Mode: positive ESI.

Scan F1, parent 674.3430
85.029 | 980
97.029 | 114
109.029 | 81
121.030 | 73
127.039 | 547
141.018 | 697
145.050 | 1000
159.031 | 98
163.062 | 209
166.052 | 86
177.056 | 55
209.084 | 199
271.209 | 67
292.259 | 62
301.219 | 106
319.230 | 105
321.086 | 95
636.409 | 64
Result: Best ion formula, uncertain: C32H52NO14+. Confidence 0.87. Eluted at 186 s.
Peaks:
85.029 = C4H5O2+
97.029 = C5H5O2+
109.029 = C6H5O2+
127.039 = C6H7O3+
141.018 = C6H5O4+
145.050 = C6H9O4+
163.062 = C9H9NO2+•
209.084 = C14H11NO+•
319.230 = C23H29N+•

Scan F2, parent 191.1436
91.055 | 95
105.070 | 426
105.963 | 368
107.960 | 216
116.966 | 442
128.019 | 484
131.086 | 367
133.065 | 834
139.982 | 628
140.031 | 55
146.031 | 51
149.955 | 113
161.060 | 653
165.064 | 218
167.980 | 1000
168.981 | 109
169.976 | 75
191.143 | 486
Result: Likely formula C13H18O ([M+H]+, ion C13H19O+). Some main peaks are unassigned, so the spectrum may be mixed. Eluted at 187 s.

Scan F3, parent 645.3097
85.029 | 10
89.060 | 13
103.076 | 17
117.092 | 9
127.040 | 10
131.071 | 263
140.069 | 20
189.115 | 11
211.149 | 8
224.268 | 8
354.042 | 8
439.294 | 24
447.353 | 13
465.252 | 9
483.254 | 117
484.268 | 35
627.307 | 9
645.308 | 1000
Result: Precursor loses C6H10O5 to 483.254. Fragments with one fitting formula: 131.071 C6H11O3+. No confident formula. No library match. Eluted at 188 s.

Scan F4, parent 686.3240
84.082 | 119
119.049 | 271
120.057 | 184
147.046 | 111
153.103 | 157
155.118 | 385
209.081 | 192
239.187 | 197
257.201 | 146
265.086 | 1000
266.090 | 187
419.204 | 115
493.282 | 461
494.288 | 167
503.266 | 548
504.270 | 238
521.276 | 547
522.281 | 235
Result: Fragments with one fitting formula: 155.118 C8H15N2O+, 153.103 C8H13N2O+. No confident formula. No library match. Eluted at 188 s.

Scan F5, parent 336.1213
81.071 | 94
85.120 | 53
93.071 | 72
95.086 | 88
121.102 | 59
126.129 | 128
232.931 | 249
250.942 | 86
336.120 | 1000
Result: Composition C18H19NNaO4+; not identified further. This ion alone may not settle the call. Eluted at 189 s.

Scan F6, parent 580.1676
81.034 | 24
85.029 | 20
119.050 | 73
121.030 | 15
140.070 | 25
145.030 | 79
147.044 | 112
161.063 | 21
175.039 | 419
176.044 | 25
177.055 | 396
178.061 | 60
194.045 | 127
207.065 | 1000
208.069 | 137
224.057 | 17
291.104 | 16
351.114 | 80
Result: Likely formula C26H29NO14 ([M+H]+, ion C26H30NO14+). Likely class: Cinnamic acids and derivatives. A better scan would help confirm this. Confidence 0.70. Eluted at 190 s.
Peaks:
147.044 = C9H7O2+
175.039 = C10H7O3+
177.055 = C10H9O3+
194.045 = C9H8NO4+
207.065 = C11H11O4+

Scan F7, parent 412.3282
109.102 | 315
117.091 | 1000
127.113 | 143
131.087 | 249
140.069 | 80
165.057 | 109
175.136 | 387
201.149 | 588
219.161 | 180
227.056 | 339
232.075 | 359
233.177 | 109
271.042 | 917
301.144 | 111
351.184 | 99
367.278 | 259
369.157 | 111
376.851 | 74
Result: Composition C20H46NO7+; not identified further. A better scan would help confirm this. Eluted at 190 s.

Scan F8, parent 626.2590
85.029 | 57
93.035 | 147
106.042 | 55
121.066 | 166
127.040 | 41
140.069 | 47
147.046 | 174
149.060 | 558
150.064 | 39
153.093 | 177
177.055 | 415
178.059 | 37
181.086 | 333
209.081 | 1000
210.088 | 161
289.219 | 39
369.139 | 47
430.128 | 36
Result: Best ion formula, uncertain: C33H40NO11+. Confidence 0.75. Eluted at 191 s.
Peaks:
85.029 = C4H5O2+
93.035 = C6H5O+
149.060 = C9H9O2+
177.055 = C10H9O3+
181.086 = C10H13O3+
209.081 = C11H13O4+
210.088 = C11H14O4+•
369.139 = C14H25O11+

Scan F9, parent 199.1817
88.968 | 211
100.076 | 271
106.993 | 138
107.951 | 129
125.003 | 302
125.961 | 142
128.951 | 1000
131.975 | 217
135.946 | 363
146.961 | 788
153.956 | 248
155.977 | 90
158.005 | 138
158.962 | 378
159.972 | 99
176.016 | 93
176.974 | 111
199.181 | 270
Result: Best ion formula, uncertain: C11H23N2O+. This spectrum alone may not be enough to confirm it. Some main peaks are unassigned, so the spectrum may be mixed. Eluted at 192 s.

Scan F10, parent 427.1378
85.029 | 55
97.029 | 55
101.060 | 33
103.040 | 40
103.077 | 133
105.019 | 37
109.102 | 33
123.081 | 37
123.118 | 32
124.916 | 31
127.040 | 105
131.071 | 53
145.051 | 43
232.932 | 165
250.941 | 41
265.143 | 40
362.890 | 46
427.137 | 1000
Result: Fragments with one fitting formula: 131.071 C6H11O3+, 123.081 C8H11O+, 109.102 C8H13+, 103.040 C4H7O3+, 101.060 C5H9O2+, 97.029 C5H5O2+, 85.029 C4H5O2+. No confident formula. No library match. Eluted at 193 s.

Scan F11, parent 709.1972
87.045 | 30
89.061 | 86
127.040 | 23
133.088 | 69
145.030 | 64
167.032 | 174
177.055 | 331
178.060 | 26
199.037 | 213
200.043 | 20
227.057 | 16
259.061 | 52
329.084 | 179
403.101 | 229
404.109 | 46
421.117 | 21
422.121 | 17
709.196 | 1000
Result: [M+Na]+ of C30H38O18; a weak lead is COc1cc(C=CC(=O)OC2C(O)C(CO)OC2(COC(C)=O)OC2OC(COC(C)=O)C(O)C(OC(C)=O)C2OC(C)=O)ccc1O or something close to it. Confidence 0.50. Eluted at 193 s.
Peaks:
87.045 = C4H7O2+
89.061 = C4H9O2+
127.040 = C6H7O3+
167.032 = C6H8NaO4+
177.055 = C10H9O3+
199.037 = C10H8NaO3+
259.061 = C14H11O5+
329.084 = C12H18NaO9+
421.117 = C13H25O15+
709.196 = C30H38NaO18+ precursor

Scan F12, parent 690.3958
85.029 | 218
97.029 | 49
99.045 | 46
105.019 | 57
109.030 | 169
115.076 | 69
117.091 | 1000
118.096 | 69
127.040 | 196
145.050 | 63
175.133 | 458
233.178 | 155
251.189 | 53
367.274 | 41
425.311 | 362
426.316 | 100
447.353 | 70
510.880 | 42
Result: Fragments with one fitting formula: 117.091 C6H13O2+, 115.076 C6H11O2+, 105.019 C3H5O4+, 85.029 C4H5O2+. No confident formula. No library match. Eluted at 194 s.

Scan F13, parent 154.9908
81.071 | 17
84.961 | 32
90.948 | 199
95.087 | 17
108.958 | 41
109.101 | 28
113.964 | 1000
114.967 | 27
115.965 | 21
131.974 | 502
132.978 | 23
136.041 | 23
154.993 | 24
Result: Reads as inorganic or metal-containing ion. Confidence 0.80. Eluted at 195 s.

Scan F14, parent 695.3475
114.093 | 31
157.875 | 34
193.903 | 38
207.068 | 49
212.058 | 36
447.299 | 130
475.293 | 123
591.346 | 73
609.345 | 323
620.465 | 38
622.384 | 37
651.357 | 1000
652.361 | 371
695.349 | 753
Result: Precursor loses CO2 to 651.357, C3H2O3 to 609.345. No confident formula. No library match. Eluted at 195 s.

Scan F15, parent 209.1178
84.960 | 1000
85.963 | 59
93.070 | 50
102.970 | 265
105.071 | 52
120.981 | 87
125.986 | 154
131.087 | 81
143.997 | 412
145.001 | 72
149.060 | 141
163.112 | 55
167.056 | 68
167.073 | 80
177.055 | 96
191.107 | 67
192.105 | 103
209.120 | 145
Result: Composition C12H17O3+; not identified further. A better scan would help confirm this. Some main peaks are unassigned, so the spectrum may be mixed. Eluted at 195 s.

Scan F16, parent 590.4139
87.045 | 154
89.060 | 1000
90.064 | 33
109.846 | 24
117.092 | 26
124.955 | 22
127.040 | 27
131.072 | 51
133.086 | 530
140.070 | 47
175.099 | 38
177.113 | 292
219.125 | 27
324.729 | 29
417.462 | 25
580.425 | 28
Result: Likely formula C27H56O12 ([M+NH4]+, ion C27H60NO12+). Confidence 0.76. Eluted at 196 s.
Structure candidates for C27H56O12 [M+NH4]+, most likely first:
CC(CO)OCC(C)OCC(C)OCC(C)OCC(C)OCCOCCOCCOCCOCCOCCO (in silico) (0.13)
CCC(C)COCCOCCOCCOCCOCCOCCOCCOCCOCCOCCOCCO (0.07)
CCCCCOCCOCCOCCOCCOCCOCCOCCOCCOCCOCCOCCO (0.03)
not listed (0.77)
Peaks:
87.045 = C4H7O2+
89.060 = C4H9O2+
133.086 = C6H13O3+
177.113 = C8H17O4+

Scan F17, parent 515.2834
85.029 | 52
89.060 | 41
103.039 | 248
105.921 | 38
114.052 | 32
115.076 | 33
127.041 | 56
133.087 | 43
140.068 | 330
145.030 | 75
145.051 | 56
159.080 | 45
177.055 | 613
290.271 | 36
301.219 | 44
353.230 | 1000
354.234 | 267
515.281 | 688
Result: Best ion formula, uncertain: C24H44NaO10+. A better scan would help confirm this. Confidence 0.71. Eluted at 197 s.
Peaks:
85.029 = C4H5O2+
89.060 = C4H9O2+
103.039 = C4H7O3+
133.087 = C6H13O3+
159.080 = C11H11O+
177.055 = C10H9O3+
353.230 = C18H34NaO5+
515.281 = C24H44NaO10+ precursor

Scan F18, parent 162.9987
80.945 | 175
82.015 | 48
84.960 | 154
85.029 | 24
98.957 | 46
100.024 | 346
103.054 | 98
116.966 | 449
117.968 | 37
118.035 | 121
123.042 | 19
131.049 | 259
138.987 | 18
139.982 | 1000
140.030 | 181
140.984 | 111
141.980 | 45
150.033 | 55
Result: Reads as inorganic or metal-containing ion. Confidence 0.80. Eluted at 198 s.

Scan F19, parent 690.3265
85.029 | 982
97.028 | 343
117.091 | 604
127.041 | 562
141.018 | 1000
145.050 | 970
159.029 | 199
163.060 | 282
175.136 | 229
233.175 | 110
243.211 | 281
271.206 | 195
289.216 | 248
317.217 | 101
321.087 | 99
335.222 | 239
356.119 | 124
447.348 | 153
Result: Fragments with one fitting formula: 97.028 C5H5O2+, 85.029 C4H5O2+. No confident formula. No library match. Eluted at 198 s.

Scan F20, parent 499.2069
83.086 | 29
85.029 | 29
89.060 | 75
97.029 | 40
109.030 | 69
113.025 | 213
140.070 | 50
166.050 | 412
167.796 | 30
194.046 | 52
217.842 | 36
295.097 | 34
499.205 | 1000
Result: Fragments with one fitting formula: 97.029 C5H5O2+, 89.060 C4H9O2+, 83.086 C6H11+. No confident formula. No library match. Eluted at 198 s.

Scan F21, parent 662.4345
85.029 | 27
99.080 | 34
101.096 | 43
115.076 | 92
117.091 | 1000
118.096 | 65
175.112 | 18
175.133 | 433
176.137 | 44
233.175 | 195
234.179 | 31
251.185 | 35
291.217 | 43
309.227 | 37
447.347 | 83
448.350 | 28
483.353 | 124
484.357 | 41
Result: Fragments with one fitting formula: 117.091 C6H13O2+, 115.076 C6H11O2+. No confident formula. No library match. Eluted at 199 s.

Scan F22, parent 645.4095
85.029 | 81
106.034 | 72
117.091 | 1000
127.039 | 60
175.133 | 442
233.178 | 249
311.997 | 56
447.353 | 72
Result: Fragments with one fitting formula: 127.039 C6H7O3+, 85.029 C4H5O2+. No confident formula. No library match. Eluted at 199 s.

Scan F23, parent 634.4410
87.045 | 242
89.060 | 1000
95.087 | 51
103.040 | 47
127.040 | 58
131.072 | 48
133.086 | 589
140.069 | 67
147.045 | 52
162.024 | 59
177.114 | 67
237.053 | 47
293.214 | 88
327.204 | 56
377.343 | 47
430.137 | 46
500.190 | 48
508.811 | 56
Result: Likely formula C29H60O13 ([M+NH4]+, ion C29H64NO13+). A better scan would help confirm this. Confidence 0.85. Eluted at 200 s.
Peaks:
87.045 = C4H7O2+
89.060 = C4H9O2+
133.086 = C6H13O3+
147.045 = C9H7O2+

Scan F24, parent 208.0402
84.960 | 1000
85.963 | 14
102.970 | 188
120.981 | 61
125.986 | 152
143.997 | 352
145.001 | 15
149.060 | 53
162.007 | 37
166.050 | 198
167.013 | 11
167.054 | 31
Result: Reads as calcium adduct ion (CaC7H10N3O2+). A better scan would help confirm this. Confidence 0.75. Eluted at 202 s.

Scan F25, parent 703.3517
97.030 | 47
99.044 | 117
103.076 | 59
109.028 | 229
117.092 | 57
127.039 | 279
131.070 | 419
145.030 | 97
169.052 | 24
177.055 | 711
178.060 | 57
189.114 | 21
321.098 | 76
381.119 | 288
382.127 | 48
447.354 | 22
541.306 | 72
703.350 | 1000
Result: Fragments with one fitting formula: 131.070 C6H11O3+, 127.039 C6H7O3+, 99.044 C5H7O2+. No confident formula. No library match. Eluted at 202 s.

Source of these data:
Sample origin: Zea mays
Acquired on: Q-Exactive
Preparation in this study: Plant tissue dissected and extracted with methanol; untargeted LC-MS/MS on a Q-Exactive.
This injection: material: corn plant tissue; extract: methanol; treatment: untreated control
Title: Corn-Bacillus Interaction V
MassIVE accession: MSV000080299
